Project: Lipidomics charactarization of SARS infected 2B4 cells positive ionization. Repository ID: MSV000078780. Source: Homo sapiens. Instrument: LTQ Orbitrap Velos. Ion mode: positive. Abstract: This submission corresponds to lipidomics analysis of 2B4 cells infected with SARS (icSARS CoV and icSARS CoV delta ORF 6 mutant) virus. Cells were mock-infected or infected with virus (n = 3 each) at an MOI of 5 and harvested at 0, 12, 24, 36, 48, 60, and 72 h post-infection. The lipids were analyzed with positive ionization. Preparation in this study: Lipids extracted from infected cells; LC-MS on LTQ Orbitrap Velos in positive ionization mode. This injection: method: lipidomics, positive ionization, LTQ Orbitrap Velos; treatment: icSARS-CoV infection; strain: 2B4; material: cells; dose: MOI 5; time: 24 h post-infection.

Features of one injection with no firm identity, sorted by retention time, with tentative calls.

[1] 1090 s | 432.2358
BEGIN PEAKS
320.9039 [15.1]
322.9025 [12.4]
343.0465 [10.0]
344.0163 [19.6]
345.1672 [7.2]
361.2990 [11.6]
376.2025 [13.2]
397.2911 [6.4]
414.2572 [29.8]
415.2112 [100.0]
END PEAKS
Ion formula probably C24H34NO6+.

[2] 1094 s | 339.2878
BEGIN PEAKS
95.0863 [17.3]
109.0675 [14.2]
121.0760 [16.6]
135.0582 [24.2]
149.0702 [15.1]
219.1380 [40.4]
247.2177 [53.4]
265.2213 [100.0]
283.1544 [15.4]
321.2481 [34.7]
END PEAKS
Ion formula probably C21H39O3+. This scan alone may not settle the call. Much of the strong signal is not assigned to this ion.

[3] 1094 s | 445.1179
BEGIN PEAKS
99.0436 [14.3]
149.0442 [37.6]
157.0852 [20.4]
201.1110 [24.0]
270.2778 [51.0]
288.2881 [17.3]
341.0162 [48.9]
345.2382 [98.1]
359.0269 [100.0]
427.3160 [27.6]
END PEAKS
Reads as siloxane background ion. Estimated probability 0.95.

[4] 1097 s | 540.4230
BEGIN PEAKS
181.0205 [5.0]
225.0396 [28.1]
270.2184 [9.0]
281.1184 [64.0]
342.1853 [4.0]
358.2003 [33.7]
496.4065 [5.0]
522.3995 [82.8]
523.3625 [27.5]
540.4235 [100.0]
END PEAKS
Composition C31H58NO6+; not identified further. This scan alone may not settle the call.

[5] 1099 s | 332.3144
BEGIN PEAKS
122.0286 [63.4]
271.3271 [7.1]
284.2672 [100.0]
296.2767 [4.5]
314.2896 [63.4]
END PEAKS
Ion formula probably C19H42NO3+. This scan alone may not settle the call.

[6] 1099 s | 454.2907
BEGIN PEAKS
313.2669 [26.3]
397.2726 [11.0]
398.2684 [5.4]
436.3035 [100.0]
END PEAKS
Composition C21H45NO7P+; not identified further. This scan alone may not settle the call. Much of the strong signal is not assigned to this ion.

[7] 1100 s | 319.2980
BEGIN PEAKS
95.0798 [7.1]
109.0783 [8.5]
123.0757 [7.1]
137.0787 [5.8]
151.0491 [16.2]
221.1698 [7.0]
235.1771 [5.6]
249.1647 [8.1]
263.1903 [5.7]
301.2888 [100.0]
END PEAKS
Ion formula probably C22H39O+. Estimated probability 0.57.
Peaks:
  301.2888 C22H37+ loss of H2O

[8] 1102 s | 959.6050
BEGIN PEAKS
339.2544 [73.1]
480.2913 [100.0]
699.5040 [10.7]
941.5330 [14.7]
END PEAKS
Probably LPE 18:1, C23H46NO7P, as [2M+H]+. Another ion of the same compound would help confirm this. Estimated probability 0.70.

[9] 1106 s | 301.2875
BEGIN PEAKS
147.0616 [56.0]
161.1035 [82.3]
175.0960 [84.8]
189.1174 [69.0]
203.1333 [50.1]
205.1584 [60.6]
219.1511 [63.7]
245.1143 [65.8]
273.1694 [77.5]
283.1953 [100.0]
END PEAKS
Composition C22H37+; not identified further. This scan alone may not settle the call. Much of the strong signal is not assigned to this ion.

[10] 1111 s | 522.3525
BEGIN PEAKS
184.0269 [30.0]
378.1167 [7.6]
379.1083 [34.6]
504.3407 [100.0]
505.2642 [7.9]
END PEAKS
Composition C26H53NO7P+; not identified further. This scan alone may not settle the call.

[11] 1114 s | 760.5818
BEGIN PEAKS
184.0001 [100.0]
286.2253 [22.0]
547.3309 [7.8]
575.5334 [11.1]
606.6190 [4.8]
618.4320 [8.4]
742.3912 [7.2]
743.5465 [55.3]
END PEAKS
A weak lead: PC 34:1, C42H82NO8P, [M+H]+. This scan alone may not settle the call. Estimated probability 0.65.
Peaks:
  184.0001 C3H7NO6P+

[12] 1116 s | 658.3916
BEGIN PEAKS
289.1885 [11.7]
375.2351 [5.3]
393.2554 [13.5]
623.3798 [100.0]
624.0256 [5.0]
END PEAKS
Composition C37H56NO9+; not identified further. Likely class: Benzene and substituted derivatives. This scan alone may not settle the call. Estimated probability 0.90.
Peaks:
  375.2351 C19H35O7+
  623.3798 C37H53NO7+•

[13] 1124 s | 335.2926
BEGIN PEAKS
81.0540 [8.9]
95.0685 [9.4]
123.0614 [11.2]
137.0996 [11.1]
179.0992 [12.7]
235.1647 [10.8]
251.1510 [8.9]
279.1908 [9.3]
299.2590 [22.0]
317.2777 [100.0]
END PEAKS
Composition C22H39O2+; not identified further. This scan alone may not settle the call.

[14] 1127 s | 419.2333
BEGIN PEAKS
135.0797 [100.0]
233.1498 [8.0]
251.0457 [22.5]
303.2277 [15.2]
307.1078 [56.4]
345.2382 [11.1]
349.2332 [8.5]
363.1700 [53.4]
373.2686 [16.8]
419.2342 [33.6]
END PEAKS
Likely formula C24H35O4P ([M+H]+, ion C24H36O4P+). Estimated probability 0.78.
Peaks:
  135.0797 C9H11O+
  251.0457 C12H12O4P+ loss of C12H24
  307.1078 C16H20O4P+ loss of C8H16
  363.1700 C20H28O4P+ loss of C4H8
  419.2342 precursor

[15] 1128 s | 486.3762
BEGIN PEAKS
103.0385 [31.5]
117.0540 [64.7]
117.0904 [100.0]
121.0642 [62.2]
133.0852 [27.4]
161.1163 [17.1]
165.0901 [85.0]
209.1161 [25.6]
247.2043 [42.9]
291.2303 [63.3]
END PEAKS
Likely CCCCCCCCCc1ccc(OCCOCCOCCOCCOCCOCC)cc1 (C27H48O6, [M+NH4]+). Estimated probability 0.73.
Possible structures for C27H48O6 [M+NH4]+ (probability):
  CCCCCCCCCc1ccc(OCCOCCOCCOCCOCCOCC)cc1, p=0.73
  something else, p=0.27
Peaks:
  103.0385 C4H7O3+
  117.0540 C5H9O3+
  117.0904 C6H13O2+
  121.0642 C8H9O+
  161.1163 C8H17O3+
  165.0901 C10H13O2+
  209.1161 C12H17O3+
  247.2043 C17H27O+
